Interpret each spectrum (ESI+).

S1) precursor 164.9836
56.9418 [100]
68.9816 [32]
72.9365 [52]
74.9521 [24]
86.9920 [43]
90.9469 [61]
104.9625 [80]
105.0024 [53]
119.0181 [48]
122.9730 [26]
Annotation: Reads as inorganic or metal-containing ion. It comes off at 18.1 min.

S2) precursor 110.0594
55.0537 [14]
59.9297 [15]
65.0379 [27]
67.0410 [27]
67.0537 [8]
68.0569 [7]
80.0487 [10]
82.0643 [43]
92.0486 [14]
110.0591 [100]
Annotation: Ion C6H8NO+, likely [M+H]+ of C6H7NO; structure open. It comes off at 18.9 min.
Fragment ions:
  m/z 110.0591 precursor
  m/z 92.0486 C6H6N+ (loss of H2O)
  m/z 82.0643 C5H8N+ (loss of CO)
  m/z 80.0487 C5H6N+ (loss of CH2O)
  m/z 67.0537 C5H7+ (loss of HNCO)
  m/z 65.0379 C5H5+ (loss of CH3NO)
  m/z 55.0537 C4H7+ (loss of C2HNO)

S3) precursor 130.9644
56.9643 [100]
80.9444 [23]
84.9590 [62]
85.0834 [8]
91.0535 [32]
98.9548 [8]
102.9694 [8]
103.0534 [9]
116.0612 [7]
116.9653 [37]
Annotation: Losses from the precursor: CH2O2 to 84.9590, C2H2O3 to 56.9643. Formula: undetermined. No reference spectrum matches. It comes off at 19.7 min.

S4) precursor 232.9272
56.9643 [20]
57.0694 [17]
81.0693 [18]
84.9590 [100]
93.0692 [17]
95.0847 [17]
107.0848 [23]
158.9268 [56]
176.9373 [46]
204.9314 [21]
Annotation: Reads as inorganic or metal-containing ion. This scan alone may not settle the call. It comes off at 20.1 min.

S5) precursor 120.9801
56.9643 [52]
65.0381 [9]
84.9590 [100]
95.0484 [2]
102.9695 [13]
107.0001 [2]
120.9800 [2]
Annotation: Probably not a sample metabolite as such: calcium adduct ion, CaCH5O4+. It comes off at 20.5 min.

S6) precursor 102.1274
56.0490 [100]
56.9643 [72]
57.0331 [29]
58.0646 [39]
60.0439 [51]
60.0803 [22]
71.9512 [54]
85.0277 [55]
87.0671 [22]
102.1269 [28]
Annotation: Best ion formula, uncertain: C6H16N+. It comes off at 21.5 min.

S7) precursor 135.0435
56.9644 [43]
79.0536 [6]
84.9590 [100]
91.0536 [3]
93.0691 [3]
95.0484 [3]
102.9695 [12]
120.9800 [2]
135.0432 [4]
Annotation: Probably not a sample metabolite as such: calcium adduct ion, CaC2H11N2O2+. It comes off at 22.0 min.

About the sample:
Sample origin: Homo sapiens
Instrument: Orbitrap Fusion Lumos
Preparation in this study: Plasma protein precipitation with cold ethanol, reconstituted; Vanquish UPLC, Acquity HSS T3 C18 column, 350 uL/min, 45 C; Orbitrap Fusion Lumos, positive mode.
Run details: method: C18 HSS T3, positive mode; extract: cold ethanol protein precipitation; group: suite 3 material B; material: plasma (NIST RM 8231 suite)
Data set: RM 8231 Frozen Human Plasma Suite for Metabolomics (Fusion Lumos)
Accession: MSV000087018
